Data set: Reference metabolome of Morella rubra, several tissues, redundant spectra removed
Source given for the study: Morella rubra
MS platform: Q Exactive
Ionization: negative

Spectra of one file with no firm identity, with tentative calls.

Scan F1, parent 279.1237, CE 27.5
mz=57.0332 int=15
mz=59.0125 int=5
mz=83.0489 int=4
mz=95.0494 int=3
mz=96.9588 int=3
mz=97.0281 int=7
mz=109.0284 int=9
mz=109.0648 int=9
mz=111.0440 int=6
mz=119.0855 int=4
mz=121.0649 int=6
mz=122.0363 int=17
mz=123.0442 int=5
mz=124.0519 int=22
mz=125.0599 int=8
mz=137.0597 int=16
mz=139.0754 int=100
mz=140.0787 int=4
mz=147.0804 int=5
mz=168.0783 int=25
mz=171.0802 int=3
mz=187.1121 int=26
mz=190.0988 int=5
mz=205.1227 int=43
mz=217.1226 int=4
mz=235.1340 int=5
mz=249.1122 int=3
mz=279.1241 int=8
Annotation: Tentative composition C15H19O5-. This spectrum alone may not be enough to confirm it.

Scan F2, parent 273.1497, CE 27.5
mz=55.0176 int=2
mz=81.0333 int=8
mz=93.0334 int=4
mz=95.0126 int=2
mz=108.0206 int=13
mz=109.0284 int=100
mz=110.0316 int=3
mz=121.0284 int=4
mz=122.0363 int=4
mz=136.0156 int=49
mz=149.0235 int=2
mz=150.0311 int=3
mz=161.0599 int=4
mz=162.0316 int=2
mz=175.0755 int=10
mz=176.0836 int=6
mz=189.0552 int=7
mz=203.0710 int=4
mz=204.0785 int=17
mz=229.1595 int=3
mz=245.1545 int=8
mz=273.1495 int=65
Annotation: Tentative composition C17H21O3-.

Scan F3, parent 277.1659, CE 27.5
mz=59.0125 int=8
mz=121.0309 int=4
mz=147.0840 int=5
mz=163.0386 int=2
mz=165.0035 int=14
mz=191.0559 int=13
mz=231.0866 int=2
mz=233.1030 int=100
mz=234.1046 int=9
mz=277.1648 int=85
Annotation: Tentative formulas, best first: C13H25O6- 0.42.
